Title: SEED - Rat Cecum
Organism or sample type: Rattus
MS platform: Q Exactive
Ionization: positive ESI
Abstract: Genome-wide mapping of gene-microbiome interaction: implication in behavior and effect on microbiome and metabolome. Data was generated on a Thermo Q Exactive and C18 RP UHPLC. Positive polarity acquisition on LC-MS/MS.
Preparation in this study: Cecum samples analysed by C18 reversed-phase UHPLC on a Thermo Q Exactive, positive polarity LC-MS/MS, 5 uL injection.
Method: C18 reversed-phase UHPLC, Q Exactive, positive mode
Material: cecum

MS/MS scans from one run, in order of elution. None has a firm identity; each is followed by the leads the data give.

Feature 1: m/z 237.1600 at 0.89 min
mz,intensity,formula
55.0550,11,C4H7+
75.0372,5,
94.0002,5,
101.0603,21,C5H9O2+
105.0702,24,C8H9+
137.1075,53,C8H13N2+
218.0933,7,
237.1601,100,precursor
-> Ion C13H21N2O2+, likely [M+H]+ of C13H20N2O2; structure open. A better scan would help confirm this. (p = 0.84)

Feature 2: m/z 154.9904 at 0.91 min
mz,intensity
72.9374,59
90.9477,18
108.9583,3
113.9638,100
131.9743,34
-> Reads as inorganic or metal-containing ion. (p = 0.80)

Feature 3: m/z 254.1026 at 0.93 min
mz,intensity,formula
55.0549,13,C4H7+
59.0502,4,
101.0599,11,C5H9O2+
104.0981,5,
105.0701,12,C8H9+
140.0341,97,C6H6NO3+
154.0497,100,C7H8NO3+
155.0544,6,
236.1292,24,
254.1038,10,precursor
-> Ion C12H16NO5+, likely [M+H]+ of C12H15NO5; structure open. (p = 0.81)

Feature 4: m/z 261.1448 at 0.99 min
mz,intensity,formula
52.0758,5,
53.8944,5,
66.9340,5,
84.0446,33,C4H6NO+
86.0966,100,C5H12N+
132.1020,53,C6H14NO2+
156.8261,7,
171.8468,6,
198.1130,10,C10H16NO3+
221.0947,7,
-> [M+H]+ of C11H20N2O5; a weak lead is gamma-Glutamylleucine, CC(C)CC(NC(=O)CCC(N)C(=O)O)C(=O)O or something close to it. Likely class: Carboxylic acids and derivatives. (p = 0.56).
Chance of each structure for C11H20N2O5 [M+H]+: gamma-Glutamylleucine, CC(C)CC(NC(=O)CCC(N)C(=O)O)C(=O)O: 56%; gamma-Glu-Ile, CCC(C)C(NC(=O)CCC(N)C(=O)O)C(=O)O: 15%; 2-[[(4S)-4-amino-4-carboxybutanoyl]amino]hexanoic acid, CCCCC(NC(=O)CCC(N)C(=O)O)C(=O)O: 8%; something else: 21%

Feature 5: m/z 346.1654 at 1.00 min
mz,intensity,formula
124.9127,5,
138.1312,6,
184.8633,6,
285.1363,25,C17H19NO3+•
286.1388,7,
346.1664,100,precursor
-> Best ion formula, uncertain: C19H24NO5+. A better scan would help confirm this. (p = 0.68).
Chance of each structure for C19H23NO5 [M+H]+: Tretoquinol, COc1cc(CC2NCCc3cc(O)c(O)cc32)cc(OC)c1OC: 12%; something else: 88%

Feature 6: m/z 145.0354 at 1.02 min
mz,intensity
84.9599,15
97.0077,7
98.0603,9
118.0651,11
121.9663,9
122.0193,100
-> No formula scored well. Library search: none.

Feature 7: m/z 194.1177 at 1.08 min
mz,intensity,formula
58.0657,19,C3H8N+
107.0492,2,
135.0440,67,C8H7O2+
136.0476,2,
194.1174,100,precursor
-> [M]+ of C11H16NO2; best candidate, uncertain: (4-carboxyphenyl)methyl-trimethylazanium, C[N+](C)(C)Cc1ccc(C(=O)O)cc1. (p = 0.58).
Chance of each structure for C11H16NO2 [M]+: (4-carboxyphenyl)methyl-trimethylazanium, C[N+](C)(C)Cc1ccc(C(=O)O)cc1: 58%; (3-carboxyphenyl)methyl-trimethylazanium, C[N+](C)(C)Cc1cccc(C(=O)O)c1: 6%; something else: 36%

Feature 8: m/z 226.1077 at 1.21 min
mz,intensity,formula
55.0547,10,C4H7+
83.0491,8,C5H7O+
90.9765,4,
97.0282,7,C5H5O2+
101.0599,25,C5H9O2+
126.0550,67,C6H8NO2+
129.0659,5,
157.0607,53,
180.1015,4,C10H14NO2+
226.1073,100,precursor
-> Best ion formula, uncertain: C11H16NO4+. (p = 0.63).
Chance of each structure for C11H15NO4 [M+H]+: 5-(3-hydroxy-2-methyl-4-oxo-1-pyridinyl)pentanoic acid, Cc1c(O)c(=O)ccn1CCCCC(=O)O: 35%; something else: 65%

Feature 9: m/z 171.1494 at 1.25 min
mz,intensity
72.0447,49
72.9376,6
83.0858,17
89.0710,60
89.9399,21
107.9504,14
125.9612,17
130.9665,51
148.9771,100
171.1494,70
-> Best ion formula, uncertain: C9H19N2O+. Some main peaks are unassigned, so the spectrum may be mixed.

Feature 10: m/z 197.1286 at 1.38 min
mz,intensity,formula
84.0811,26,C5H10N+
85.0130,4,
130.0863,10,C6H12NO2+ (*CCCCC(N)C(=O)O)
134.0965,100,C9H12N+
174.9848,8,
197.1289,25,precursor
-> Likely alpha-Amino-1H-pyrrole-1-hexanoic acid, NC(CCCCn1cccc1)C(=O)O (C10H16N2O2, [M+H]+). Likely class: Carboxylic acids and derivatives. (p = 0.72).
Chance of each structure for C10H16N2O2 [M+H]+: alpha-Amino-1H-pyrrole-1-hexanoic acid, NC(CCCCn1cccc1)C(=O)O: 72%; something else: 28%

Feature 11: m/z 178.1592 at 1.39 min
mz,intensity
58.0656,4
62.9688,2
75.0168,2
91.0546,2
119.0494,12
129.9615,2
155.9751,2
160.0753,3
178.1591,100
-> Best ion formula, uncertain: C12H20N+. A better scan would help confirm this.

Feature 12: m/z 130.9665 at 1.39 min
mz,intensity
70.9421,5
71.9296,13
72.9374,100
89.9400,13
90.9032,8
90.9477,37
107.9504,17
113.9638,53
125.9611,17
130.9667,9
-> Reads as inorganic or metal-containing ion. (p = 0.80)

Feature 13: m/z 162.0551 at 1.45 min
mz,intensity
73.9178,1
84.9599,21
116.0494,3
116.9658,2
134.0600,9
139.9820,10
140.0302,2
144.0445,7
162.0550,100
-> Best ion formula, uncertain: C9H8NO2+.

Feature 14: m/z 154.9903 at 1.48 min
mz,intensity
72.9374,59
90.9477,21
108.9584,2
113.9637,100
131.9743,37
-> Reads as inorganic or metal-containing ion. (p = 0.80)

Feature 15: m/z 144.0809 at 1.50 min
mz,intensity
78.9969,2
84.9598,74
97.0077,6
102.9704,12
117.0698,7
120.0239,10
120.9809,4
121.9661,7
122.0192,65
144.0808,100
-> Reads as inorganic or metal-containing ion. A better scan would help confirm this. (p = 0.78)

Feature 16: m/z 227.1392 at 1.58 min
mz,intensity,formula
86.0601,8,C4H8NO+
86.0966,3,
90.9767,3,
97.0284,19,C5H5O2+
101.0597,3,
114.0550,7,C5H8NO2+
126.0547,4,
129.0659,13,C5H9N2O2+
157.0608,100,C6H9N2O3+
227.1397,3,precursor
-> [M+H]+ of C11H18N2O3; best candidate, uncertain: pentobarbital, CCCC(C)C1(CC)C(=O)NC(=O)NC1=O. (p = 0.62).
Chance of each structure for C11H18N2O3 [M+H]+: pentobarbital, CCCC(C)C1(CC)C(=O)NC(=O)NC1=O: 62%; Amobarbital, CCC1(CCC(C)C)C(=O)N=C(O)NC1=O: 14%; 5-ethyl-5-pentan-3-yl-1,3-diazinane-2,4,6-trione, CCC(CC)C1(CC)C(=O)NC(=O)NC1=O: 8%; something else: 16%

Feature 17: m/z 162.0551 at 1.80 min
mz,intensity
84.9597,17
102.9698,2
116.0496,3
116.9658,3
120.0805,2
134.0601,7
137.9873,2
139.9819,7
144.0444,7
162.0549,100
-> Best ion formula, uncertain: C9H8NO2+.

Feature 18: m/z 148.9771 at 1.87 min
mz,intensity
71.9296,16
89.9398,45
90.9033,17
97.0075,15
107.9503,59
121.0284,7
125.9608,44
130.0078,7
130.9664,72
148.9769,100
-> Reads as inorganic or metal-containing ion. (p = 0.80)

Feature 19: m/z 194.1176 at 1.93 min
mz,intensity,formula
58.0656,16,C3H8N+
111.9681,2,
135.0440,60,C8H7O2+
136.0468,1,
194.1175,100,precursor
-> [M]+ of C11H16NO2; best candidate, uncertain: (4-carboxyphenyl)methyl-trimethylazanium, C[N+](C)(C)Cc1ccc(C(=O)O)cc1. (p = 0.58).
Chance of each structure for C11H16NO2 [M]+: (4-carboxyphenyl)methyl-trimethylazanium, C[N+](C)(C)Cc1ccc(C(=O)O)cc1: 58%; (3-carboxyphenyl)methyl-trimethylazanium, C[N+](C)(C)Cc1cccc(C(=O)O)c1: 6%; something else: 36%

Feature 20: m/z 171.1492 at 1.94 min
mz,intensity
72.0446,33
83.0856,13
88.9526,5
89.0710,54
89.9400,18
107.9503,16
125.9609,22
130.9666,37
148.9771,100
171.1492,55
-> Best ion formula, uncertain: C9H19N2O+. Some main peaks are unassigned, so the spectrum may be mixed.

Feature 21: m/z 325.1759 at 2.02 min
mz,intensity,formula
66.9984,5,
82.0653,7,C5H8N+
101.0597,6,C5H9O2+
116.0717,5,
119.1588,6,
126.0859,6,
207.1130,56,C11H15N2O2+
225.1244,8,C11H17N2O3+
325.1757,100,precursor
-> Best ion formula, uncertain: C16H25N2O5+. A better scan would help confirm this. (p = 0.73)

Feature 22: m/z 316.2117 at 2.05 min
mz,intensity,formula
50.9941,4,
90.0678,6,
102.0914,100,C5H12NO+
123.1169,23,C9H15+
158.0445,14,C6H8NO4+
272.0242,6,
316.2112,34,precursor
-> Best ion formula, uncertain: C16H30NO5+. (p = 0.50).
Chance of each structure for C16H29NO5 [M+H]+: COC(=O)CCC(=O)OCCN1C(C)(C)CC(O)CC1(C)C: 11%; something else: 89%

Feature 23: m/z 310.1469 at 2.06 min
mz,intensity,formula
84.0805,2,
100.0215,15,C4H6NS+
105.0007,2,
146.0269,70,C5H8NO2S+
198.8013,2,
310.1466,100,precursor
-> Best ion formula, uncertain: C16H24NO3S+. A better scan would help confirm this. (p = 0.79).
Chance of each structure for C16H23NO3S [M+H]+: CCC(C)(C)c1ccc(OCC2NC(C(=O)O)CS2)cc1: 24%; Cc1ccc(C(C)(C)C)c(OCC2NC(C(=O)O)CS2)c1: 7%; something else: 69%

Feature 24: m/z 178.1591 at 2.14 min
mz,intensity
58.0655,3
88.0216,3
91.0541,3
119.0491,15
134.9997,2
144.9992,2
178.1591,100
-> Best ion formula, uncertain: C12H20N+.

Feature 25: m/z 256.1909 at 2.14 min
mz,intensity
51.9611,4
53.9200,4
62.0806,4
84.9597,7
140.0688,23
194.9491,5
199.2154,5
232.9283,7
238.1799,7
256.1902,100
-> Composition C14H26NO3+; not identified further. A better scan would help confirm this.

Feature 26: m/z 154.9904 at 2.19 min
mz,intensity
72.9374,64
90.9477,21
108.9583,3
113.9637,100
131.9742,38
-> Reads as inorganic or metal-containing ion. (p = 0.80)

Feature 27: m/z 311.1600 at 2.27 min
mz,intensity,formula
55.0546,8,C4H7+
70.0653,5,C4H8N+
99.1203,4,
101.0597,18,C5H9O2+
211.1086,30,C10H15N2O3+
311.1588,100,precursor
-> Best ion formula, uncertain: C15H23N2O5+. A better scan would help confirm this. (p = 0.70)

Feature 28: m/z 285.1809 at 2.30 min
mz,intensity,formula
54.0801,4,
63.9530,3,
84.0810,4,C5H10N+
101.0595,14,C5H9O2+
150.0906,4,C9H12NO+
154.0468,4,
168.1018,9,C9H14NO2+
186.0913,9,C12H12NO+
255.1115,8,
285.1808,100,precursor
-> Ion C14H25N2O4+, likely [M+H]+ of C14H24N2O4; structure open. A better scan would help confirm this. (p = 0.76)

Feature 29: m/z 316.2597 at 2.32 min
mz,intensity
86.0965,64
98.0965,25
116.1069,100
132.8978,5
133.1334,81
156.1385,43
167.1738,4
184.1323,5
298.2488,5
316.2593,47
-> Formula candidates: C16H34N3O3+, score 0.89. If right, neutral C16H33N3O3, [M+H]+. Under C16H34N3O3+: fragment formulas: 298.2488 C16H32N3O2+, 184.1323 C10H18NO2+, 156.1385 C9H18NO+, 133.1334 C6H17N2O+, 116.1069 C6H14NO+, 98.0965 C6H12N+, 86.0965 C5H12N+. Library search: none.

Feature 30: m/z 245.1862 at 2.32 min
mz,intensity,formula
59.9389,4,
70.0654,7,C4H8N+
73.9222,4,
86.0965,100,C5H12N+
96.0056,5,
109.9123,5,
168.8338,5,
186.0923,27,
227.0660,5,
227.0855,40,
-> Ion C12H25N2O3+, likely [M+H]+ of C12H24N2O3; structure open. Likely class: Carboxylic acids and derivatives. (p = 0.72).
Chance of each structure for C12H24N2O3 [M+H]+: H-Leu-Ile-OH, CCC(C)C(NC(=O)C(N)CC(C)C)C(=O)O: 16%; Leucylleucine, CC(C)CC(N)C(=O)NC(CC(C)C)C(=O)O: 3%; something else: 81%

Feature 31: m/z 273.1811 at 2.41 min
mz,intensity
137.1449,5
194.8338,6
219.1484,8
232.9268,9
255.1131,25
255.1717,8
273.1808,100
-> Best ion formula, uncertain: C13H25N2O4+. A better scan would help confirm this.

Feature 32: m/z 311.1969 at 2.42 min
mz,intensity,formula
84.0808,2,C5H10N+
153.0813,2,
187.8573,2,
207.1121,3,C11H15N2O2+
211.1444,14,C11H19N2O2+
294.1338,3,
311.1963,100,precursor
-> Best ion formula, uncertain: C16H27N2O4+. A better scan would help confirm this. (p = 0.70)

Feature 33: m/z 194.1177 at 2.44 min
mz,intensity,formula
58.0656,22,C3H8N+
71.9523,2,
107.0490,2,
111.9685,2,
112.9786,2,
133.1012,5,C10H13+
135.0439,65,C8H7O2+
136.0475,2,
194.1174,100,precursor
-> [M]+ of C11H16NO2; best candidate, uncertain: (4-carboxyphenyl)methyl-trimethylazanium, C[N+](C)(C)Cc1ccc(C(=O)O)cc1. (p = 0.57).
Chance of each structure for C11H16NO2 [M]+: (4-carboxyphenyl)methyl-trimethylazanium, C[N+](C)(C)Cc1ccc(C(=O)O)cc1: 57%; (3-carboxyphenyl)methyl-trimethylazanium, C[N+](C)(C)Cc1cccc(C(=O)O)c1: 6%; something else: 37%

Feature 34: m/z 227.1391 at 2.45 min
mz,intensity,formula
86.0965,15,C5H12N+
97.0285,14,C5H5O2+
107.0489,3,
114.0550,6,C5H8NO2+
118.8928,3,
126.0545,6,C6H8NO2+
129.0658,6,C5H9N2O2+
157.0607,100,C6H9N2O3+
-> [M+H]+ of C11H18N2O3; best candidate, uncertain: pentobarbital, CCCC(C)C1(CC)C(=O)NC(=O)NC1=O. (p = 0.61).
Chance of each structure for C11H18N2O3 [M+H]+: pentobarbital, CCCC(C)C1(CC)C(=O)NC(=O)NC1=O: 61%; Amobarbital, CCC1(CCC(C)C)C(=O)N=C(O)NC1=O: 14%; 5-ethyl-5-pentan-3-yl-1,3-diazinane-2,4,6-trione, CCC(CC)C1(CC)C(=O)NC(=O)NC1=O: 8%; something else: 17%
